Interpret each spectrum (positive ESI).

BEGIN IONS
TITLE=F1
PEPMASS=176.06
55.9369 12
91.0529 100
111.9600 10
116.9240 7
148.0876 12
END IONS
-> Reads as inorganic or metal-containing ion. This scan alone may not settle the call. (p = 0.78). tR 5.5 min.

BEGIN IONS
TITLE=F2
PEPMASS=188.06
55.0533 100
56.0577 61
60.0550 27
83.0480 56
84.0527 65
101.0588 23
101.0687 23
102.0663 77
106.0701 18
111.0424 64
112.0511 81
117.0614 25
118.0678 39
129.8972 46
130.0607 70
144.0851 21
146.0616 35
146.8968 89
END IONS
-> Reads as inorganic or metal-containing ion. This scan alone may not settle the call. (p = 0.78) The spectrum may be mixed. tR 5.5 min.

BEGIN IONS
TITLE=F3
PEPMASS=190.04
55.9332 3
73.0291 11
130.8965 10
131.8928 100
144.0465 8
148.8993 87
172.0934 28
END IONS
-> Reads as inorganic or metal-containing ion. (p = 0.80). tR 5.5 min.

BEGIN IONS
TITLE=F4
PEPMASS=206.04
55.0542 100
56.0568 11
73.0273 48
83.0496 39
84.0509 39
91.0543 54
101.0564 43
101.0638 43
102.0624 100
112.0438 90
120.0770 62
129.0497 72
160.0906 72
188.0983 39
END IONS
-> Fragments with one fitting formula: 91.0543 C7H7+. Formula: undetermined. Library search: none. tR 5.5 min.

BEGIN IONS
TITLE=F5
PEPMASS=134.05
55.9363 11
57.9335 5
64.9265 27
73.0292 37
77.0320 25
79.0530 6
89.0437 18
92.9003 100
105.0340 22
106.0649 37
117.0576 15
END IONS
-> Reads as inorganic or metal-containing ion. This scan alone may not settle the call. (p = 0.78). tR 5.5 min.

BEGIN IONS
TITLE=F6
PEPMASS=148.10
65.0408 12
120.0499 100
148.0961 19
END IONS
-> Reads as inorganic or metal-containing ion. This scan alone may not settle the call. (p = 0.78). tR 5.5 min.

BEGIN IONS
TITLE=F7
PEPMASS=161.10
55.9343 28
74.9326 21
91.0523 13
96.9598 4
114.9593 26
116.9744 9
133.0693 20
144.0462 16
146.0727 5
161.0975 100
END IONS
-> Reads as inorganic or metal-containing ion. This scan alone may not settle the call. (p = 0.78). tR 5.5 min.

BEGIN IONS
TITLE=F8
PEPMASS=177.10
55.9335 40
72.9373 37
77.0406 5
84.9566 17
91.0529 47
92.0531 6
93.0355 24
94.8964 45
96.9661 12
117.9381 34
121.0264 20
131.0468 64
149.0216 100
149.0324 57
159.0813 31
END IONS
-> Reads as inorganic or metal-containing ion. This scan alone may not settle the call. (p = 0.78). tR 5.5 min.

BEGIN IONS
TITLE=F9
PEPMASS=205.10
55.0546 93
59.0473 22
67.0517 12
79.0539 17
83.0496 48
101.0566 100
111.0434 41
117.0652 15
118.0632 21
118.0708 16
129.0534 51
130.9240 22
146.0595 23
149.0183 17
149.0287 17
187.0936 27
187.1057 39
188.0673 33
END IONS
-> Reads as inorganic or metal-containing ion. This scan alone may not settle the call. (p = 0.78). tR 5.6 min.

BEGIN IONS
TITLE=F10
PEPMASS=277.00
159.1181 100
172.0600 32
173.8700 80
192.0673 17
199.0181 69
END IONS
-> Reads as inorganic or metal-containing ion. This scan alone may not settle the call. (p = 0.78). tR 5.6 min.

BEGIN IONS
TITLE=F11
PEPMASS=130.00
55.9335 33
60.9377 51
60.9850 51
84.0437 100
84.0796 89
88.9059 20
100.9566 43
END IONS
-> Reads as inorganic or metal-containing ion. This scan alone may not settle the call. (p = 0.78). tR 5.6 min.

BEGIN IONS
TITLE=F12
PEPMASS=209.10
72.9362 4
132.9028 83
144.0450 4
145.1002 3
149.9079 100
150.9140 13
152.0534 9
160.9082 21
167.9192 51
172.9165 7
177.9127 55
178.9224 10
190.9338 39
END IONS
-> Reads as inorganic or metal-containing ion. (p = 0.80). tR 5.6 min.

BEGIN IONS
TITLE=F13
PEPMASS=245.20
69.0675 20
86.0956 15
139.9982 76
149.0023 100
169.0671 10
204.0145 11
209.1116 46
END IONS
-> Reads as inorganic or metal-containing ion. This scan alone may not settle the call. (p = 0.78). tR 5.6 min.

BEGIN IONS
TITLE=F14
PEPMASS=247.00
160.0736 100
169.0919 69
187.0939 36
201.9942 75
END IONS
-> Reads as inorganic or metal-containing ion. This scan alone may not settle the call. (p = 0.78). tR 5.6 min.

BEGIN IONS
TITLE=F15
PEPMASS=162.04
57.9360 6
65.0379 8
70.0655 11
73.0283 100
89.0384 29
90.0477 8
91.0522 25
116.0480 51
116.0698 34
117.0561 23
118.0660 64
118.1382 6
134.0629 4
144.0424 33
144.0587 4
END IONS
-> Fragments with one fitting formula: 73.0283 C3H5O2+. Formula: undetermined. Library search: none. tR 5.6 min.

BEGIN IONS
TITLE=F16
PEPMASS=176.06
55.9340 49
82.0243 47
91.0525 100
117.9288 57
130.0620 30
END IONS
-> Reads as inorganic or metal-containing ion. This scan alone may not settle the call. (p = 0.78) The spectrum may be mixed. tR 5.6 min.

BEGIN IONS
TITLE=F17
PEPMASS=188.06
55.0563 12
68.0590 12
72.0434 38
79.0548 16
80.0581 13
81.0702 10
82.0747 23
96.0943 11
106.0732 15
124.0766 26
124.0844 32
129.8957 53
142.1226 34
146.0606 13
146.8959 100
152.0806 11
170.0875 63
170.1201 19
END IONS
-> Reads as inorganic or metal-containing ion. This scan alone may not settle the call. (p = 0.78). tR 5.6 min.

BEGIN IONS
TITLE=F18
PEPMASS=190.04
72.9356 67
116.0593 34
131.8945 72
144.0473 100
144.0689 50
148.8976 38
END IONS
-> Reads as inorganic or metal-containing ion. This scan alone may not settle the call. (p = 0.78). tR 5.6 min.

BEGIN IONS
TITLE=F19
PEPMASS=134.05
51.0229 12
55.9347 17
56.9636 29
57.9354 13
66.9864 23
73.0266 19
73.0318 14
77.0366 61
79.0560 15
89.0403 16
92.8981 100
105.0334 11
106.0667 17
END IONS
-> Reads as inorganic or metal-containing ion. This scan alone may not settle the call. (p = 0.78). tR 5.6 min.

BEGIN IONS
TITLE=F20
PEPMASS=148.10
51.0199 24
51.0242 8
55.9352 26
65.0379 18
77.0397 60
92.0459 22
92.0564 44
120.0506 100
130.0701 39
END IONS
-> Reads as inorganic or metal-containing ion. This scan alone may not settle the call. (p = 0.78). tR 5.6 min.

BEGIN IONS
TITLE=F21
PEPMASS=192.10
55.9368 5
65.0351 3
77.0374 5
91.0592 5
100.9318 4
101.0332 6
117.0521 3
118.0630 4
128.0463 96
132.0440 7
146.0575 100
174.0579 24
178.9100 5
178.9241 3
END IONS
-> Reads as inorganic or metal-containing ion. This scan alone may not settle the call. (p = 0.78). tR 5.6 min.

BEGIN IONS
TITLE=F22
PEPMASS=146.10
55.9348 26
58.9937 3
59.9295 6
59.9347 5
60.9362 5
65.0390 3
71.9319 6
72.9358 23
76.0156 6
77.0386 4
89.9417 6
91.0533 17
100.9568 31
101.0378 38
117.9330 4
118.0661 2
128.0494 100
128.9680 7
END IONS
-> Reads as inorganic or metal-containing ion. This scan alone may not settle the call. (p = 0.78). tR 5.6 min.

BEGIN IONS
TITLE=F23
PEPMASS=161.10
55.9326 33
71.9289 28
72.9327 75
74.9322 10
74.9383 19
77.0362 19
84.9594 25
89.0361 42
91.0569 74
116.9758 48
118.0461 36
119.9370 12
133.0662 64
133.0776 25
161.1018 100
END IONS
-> Reads as inorganic or metal-containing ion. This scan alone may not settle the call. (p = 0.78). tR 5.6 min.

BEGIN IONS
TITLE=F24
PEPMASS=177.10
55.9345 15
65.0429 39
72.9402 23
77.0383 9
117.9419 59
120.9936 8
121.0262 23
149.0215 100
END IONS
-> Reads as inorganic or metal-containing ion. This scan alone may not settle the call. (p = 0.78). tR 5.6 min.

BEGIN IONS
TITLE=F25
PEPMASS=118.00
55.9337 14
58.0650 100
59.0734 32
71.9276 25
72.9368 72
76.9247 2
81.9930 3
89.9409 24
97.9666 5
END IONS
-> Reads as inorganic or metal-containing ion. (p = 0.80). tR 5.6 min.

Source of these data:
Organism or sample type: Mus musculus
Acquired on: ABI Sciex 5600 TripleTOF
Treatment: none (chow diet)
Material: serum
Genotype: wild type
Sample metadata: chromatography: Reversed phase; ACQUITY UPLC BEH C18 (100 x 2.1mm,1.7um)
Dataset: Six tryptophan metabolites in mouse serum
